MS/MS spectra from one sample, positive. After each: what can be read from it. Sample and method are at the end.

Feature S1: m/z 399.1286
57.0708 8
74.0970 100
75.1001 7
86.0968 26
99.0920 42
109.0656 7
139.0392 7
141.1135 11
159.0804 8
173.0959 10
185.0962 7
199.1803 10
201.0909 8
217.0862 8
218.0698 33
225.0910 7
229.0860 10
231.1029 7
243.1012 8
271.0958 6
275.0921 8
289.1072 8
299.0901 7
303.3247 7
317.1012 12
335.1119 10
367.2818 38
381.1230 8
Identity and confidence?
By mass alone: 141.1135 C6H13N4+, 139.0392 C7H7O3+, 109.0656 C7H9O+, 99.0920 C5H11N2+, 86.0968 C5H12N+, 74.0970 C4H12N+. Often a marker: 86.0968 (leucine or isoleucine immonium); isomers are possible. Elutes at 2.7 min.

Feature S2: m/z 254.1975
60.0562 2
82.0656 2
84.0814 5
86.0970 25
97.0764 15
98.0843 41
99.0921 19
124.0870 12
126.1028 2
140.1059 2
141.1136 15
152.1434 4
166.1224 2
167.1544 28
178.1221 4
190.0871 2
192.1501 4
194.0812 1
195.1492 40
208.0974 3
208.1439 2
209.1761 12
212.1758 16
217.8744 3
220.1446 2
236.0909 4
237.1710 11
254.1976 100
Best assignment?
Ion formula probably C12H24N5O+. Estimated probability 0.59. Elutes at 2.7 min.
Peak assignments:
- 254.1976 precursor
- 237.1710 C12H21N4O+ (loss of NH3)
- 212.1758 C11H22N3O+ (loss of CH2N2)
- 209.1761 C11H21N4+ (loss of CH3NO)
- 195.1492 C11H19N2O+ (loss of CH5N3)
- 192.1501 C11H18N3+ (loss of CH6N2O)
- 167.1544 C10H19N2+ (loss of C2H5N3O)
- 166.1224 C10H16NO+ (loss of C2H8N4)
- 152.1434 C10H18N+
- 141.1136 C6H13N4+
- 126.1028 C6H12N3+
- 124.0870 C6H10N3+
- 99.0921 C5H11N2+
- 97.0764 C5H9N2+
- 86.0970 C5H12N+
- 84.0814 C5H10N+
- 82.0656 C5H8N+

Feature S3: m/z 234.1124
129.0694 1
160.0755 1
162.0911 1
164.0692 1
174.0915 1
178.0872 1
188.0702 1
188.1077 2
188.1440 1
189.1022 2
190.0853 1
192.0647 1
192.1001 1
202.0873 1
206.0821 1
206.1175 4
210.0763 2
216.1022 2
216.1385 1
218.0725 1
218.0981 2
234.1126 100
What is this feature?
Composition C13H16NO3+; not identified further. A better scan would help confirm this. Estimated probability 0.98. Elutes at 2.8 min.
Peak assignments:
- 234.1126 precursor
- 216.1022 C13H14NO2+ (loss of H2O)
- 206.1175 C12H16NO2+ (loss of CO)
- 206.0821 C11H12NO3+ (loss of C2H4)
- 202.0873 C12H12NO2+ (loss of CH4O)
- 188.1077 C12H14NO+ (loss of CH2O2)
- 178.0872 C10H12NO2+ (loss of C3H4O)
- 174.0915 C11H12NO+ (loss of C2H4O2)
- 162.0911 C10H12NO+ (loss of C3H4O2)
- 160.0755 C10H10NO+ (loss of C3H6O2)
- 129.0694 C10H9+

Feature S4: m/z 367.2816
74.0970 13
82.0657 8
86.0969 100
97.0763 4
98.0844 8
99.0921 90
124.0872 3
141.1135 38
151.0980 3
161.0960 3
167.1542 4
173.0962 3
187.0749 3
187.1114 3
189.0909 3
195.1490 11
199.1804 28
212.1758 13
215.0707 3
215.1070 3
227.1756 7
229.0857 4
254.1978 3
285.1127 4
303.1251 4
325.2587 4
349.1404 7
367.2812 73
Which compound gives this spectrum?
By mass alone: 99.0921 C5H11N2+, 86.0969 C5H12N+, 82.0657 C5H8N+, 74.0970 C4H12N+. Often a marker: 86.0969 (leucine or isoleucine immonium); isomers are possible. Elutes at 2.8 min.

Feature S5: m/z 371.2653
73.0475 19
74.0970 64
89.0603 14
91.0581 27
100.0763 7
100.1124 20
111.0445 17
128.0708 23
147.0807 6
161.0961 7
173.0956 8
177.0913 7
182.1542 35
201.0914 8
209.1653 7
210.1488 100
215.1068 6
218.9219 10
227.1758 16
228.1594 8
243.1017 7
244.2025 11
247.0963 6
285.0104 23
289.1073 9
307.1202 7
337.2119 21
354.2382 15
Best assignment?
Tentatively N'-[6-[(6-amino-6-oxohexanoyl)amino]hexyl]hexanediamide, NC(=O)CCCCC(=O)NCCCCCCNC(=O)CCCCC(N)=O or a related isomer (C18H34N4O4, [M+H]+). Estimated probability 0.51. Elutes at 2.8 min.
Peak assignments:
- 244.2025 C12H26N3O2+
- 228.1594 C12H22NO3+
- 227.1758 C12H23N2O2+
- 210.1488 C12H20NO2+
- 209.1653 C12H21N2O+
- 201.0914 C13H13O2+
- 182.1542 C11H20NO+
- 177.0913 C11H13O2+
- 161.0961 C11H13O+
- 147.0807 C10H11O+
- 128.0708 C6H10NO2+
- 111.0445 C6H7O2+
- 100.1124 C6H14N+
- 100.0763 C5H10NO+
- 74.0970 C4H12N+
Ranked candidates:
- N'-[6-[(6-amino-6-oxohexanoyl)amino]hexyl]hexanediamide, NC(=O)CCCCC(=O)NCCCCCCNC(=O)CCCCC(N)=O as [M+H]+, p=0.41
- O=C1CCCCC(=O)NC(=O)CCCCC(=O)NCCCCCCN1 as [M+NH4]+ (in silico), p=0.03
- something else, p=0.56

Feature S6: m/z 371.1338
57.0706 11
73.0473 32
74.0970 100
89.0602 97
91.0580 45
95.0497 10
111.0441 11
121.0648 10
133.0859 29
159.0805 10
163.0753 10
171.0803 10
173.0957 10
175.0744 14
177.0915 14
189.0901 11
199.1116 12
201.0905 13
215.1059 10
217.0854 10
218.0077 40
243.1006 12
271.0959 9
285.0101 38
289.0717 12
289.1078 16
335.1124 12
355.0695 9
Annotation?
Ion formula probably C17H23O9+. A better scan would help confirm this. Elutes at 2.8 min.

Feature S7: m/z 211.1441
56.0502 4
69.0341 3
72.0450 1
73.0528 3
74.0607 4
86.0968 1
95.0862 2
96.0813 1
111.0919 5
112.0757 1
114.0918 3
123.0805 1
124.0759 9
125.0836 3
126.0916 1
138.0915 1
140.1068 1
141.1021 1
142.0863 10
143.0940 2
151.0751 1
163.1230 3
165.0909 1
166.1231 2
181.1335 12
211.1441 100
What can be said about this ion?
Ion formula probably C11H19N2O2+. Estimated probability 0.82. Elutes at 2.8 min.
Peak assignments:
- 211.1441 precursor
- 181.1335 C10H17N2O+ (loss of CH2O)
- 166.1231 C10H16NO+ (loss of CH3NO)
- 165.0909 C10H13O2+ (loss of CH6N2)
- 163.1230 C10H15N2+ (loss of CH4O2)
- 151.0751 C9H11O2+ (loss of C2H8N2)
- 142.0863 C7H12NO2+ (loss of C4H7N)
- 141.1021 C7H13N2O+ (loss of C4H6O)
- 140.1068 C8H14NO+ (loss of C3H5NO)
- 138.0915 C8H12NO+ (loss of C3H7NO)
- 126.0916 C7H12NO+ (loss of C4H7NO)
- 124.0759 C7H10NO+ (loss of C4H9NO)
- 123.0805 C8H11O+ (loss of C3H8N2O)
- 114.0918 C6H12NO+ (loss of C5H7NO)
- 112.0757 C6H10NO+ (loss of C5H9NO)
- 111.0919 C6H11N2+
- 96.0813 C6H10N+
- 95.0862 C7H11+
- 86.0968 C5H12N+
- 74.0607 C3H8NO+
- 72.0450 C3H6NO+
- 69.0341 C4H5O+
- 56.0502 C3H6N+

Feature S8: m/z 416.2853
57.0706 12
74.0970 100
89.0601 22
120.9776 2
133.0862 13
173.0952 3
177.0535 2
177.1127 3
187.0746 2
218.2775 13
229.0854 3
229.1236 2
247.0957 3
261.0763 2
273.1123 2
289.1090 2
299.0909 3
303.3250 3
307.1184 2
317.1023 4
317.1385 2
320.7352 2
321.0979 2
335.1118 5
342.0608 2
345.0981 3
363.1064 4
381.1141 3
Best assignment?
Ion formula probably C18H42NO9+. Likely class: Organooxygen compounds. A better scan would help confirm this. Estimated probability 0.82. Elutes at 2.8 min.
Peak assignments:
- 133.0862 C6H13O3+
- 89.0601 C4H9O2+
- 57.0706 C4H9+

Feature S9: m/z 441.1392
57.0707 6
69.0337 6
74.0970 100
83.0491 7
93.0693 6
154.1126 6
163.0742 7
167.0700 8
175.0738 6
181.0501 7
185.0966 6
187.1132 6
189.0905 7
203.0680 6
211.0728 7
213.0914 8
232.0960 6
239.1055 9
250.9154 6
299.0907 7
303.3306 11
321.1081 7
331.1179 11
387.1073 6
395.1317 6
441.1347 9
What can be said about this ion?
By mass alone: 83.0491 C5H7O+, 74.0970 C4H12N+, 69.0337 C4H5O+. Elutes at 2.9 min.

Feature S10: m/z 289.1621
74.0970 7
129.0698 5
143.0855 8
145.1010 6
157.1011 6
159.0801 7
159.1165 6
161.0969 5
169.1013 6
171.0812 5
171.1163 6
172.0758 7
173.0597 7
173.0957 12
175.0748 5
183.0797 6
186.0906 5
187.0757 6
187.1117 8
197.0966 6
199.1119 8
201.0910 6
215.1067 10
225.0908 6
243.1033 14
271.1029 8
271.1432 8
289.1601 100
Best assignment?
By mass alone: 74.0970 C4H12N+. Elutes at 2.9 min.

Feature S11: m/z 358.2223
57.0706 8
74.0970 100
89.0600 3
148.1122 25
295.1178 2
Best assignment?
Ion formula probably C18H32NO6+. Estimated probability 0.61. Elutes at 2.9 min.
Peak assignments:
- 148.1122 C10H14N+
- 74.0970 C4H12N+
- 57.0706 C4H9+

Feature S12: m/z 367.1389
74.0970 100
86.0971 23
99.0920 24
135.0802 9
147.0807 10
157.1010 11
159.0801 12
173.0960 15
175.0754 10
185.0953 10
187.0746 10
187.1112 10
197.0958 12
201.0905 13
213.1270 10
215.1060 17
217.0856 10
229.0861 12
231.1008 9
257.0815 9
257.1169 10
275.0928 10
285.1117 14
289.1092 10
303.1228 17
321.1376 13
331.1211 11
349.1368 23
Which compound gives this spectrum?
Losses from the precursor: CH2O2 + H2O to 303.1228. By mass alone: 147.0807 C10H11O+, 99.0920 C5H11N2+, 86.0971 C5H12N+, 74.0970 C4H12N+. Often a marker: 86.0971 (leucine or isoleucine immonium); isomers are possible. Elutes at 3.0 min.

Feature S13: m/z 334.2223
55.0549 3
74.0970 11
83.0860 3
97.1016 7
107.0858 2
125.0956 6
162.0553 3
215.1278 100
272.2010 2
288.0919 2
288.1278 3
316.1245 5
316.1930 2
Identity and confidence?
By mass alone: 97.1016 C7H13+, 74.0970 C4H12N+. Elutes at 3.0 min.

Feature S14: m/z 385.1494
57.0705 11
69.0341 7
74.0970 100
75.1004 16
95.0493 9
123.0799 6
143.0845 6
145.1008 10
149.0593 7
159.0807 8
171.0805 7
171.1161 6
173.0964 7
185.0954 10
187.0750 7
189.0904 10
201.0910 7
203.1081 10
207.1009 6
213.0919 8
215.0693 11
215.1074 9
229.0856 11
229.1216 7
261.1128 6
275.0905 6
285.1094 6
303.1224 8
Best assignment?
C18H25O9+; most likely C18H24O9 as [M+H]+. No structure assigned. Some main peaks are unassigned, so the spectrum may be mixed. Elutes at 3.0 min.

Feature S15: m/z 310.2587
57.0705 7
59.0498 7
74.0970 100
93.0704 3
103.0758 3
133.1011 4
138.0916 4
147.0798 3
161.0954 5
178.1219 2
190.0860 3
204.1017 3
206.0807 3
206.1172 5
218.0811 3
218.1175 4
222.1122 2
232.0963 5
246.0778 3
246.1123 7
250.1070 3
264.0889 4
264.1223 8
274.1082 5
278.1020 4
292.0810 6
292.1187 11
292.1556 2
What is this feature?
By mass alone: 74.0970 C4H12N+, 59.0498 C3H7O+, 57.0705 C4H9+. Elutes at 3.0 min.

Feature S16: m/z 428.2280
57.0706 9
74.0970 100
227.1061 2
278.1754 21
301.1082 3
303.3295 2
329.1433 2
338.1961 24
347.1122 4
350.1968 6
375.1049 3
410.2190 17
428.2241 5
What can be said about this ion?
Ion formula probably C21H34NO8+. Estimated probability 0.61. Elutes at 3.0 min.
Peak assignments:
- 410.2190 C21H32NO7+ (loss of H2O)
- 350.1968 C19H28NO5+ (loss of C2H6O3)
- 278.1754 C16H24NO3+
- 74.0970 C4H12N+
- 57.0706 C4H9+

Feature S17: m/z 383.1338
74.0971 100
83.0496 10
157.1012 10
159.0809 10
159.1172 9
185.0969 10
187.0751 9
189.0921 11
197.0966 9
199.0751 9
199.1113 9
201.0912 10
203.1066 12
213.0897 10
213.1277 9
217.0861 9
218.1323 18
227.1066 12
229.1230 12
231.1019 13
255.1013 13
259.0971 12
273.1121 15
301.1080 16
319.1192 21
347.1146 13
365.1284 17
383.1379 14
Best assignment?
C18H23O9+; most likely C18H22O9 as [M+H]+. No structure assigned. Elutes at 3.0 min.

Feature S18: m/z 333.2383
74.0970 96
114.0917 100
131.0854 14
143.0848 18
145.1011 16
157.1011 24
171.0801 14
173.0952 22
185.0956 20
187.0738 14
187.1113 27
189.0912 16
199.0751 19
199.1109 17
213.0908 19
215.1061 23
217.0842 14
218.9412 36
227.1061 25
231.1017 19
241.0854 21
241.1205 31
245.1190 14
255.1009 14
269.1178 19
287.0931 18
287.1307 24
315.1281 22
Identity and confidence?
Ion formula probably C16H33N2O5+. A better scan would help confirm this. Elutes at 3.1 min.

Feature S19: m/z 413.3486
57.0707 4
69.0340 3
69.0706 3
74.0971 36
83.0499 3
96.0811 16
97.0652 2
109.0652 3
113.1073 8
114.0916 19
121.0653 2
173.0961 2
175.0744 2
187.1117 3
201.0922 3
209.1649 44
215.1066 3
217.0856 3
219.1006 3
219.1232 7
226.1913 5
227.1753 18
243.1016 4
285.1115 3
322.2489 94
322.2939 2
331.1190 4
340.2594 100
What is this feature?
By mass alone: 114.0916 C6H12NO+, 113.1073 C6H13N2+, 96.0811 C6H10N+, 74.0971 C4H12N+. Elutes at 3.1 min.

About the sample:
Source given for the study: environmental samples
MS platform: Q Exactive
Setting: CTD cast seawater
Material: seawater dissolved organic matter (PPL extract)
Method: LC-MS/MS positive mode, Q Exactive
Study: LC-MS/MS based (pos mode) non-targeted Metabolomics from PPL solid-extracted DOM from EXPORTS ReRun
Keywords: dom, EXPORTS, Marine Metabolomics
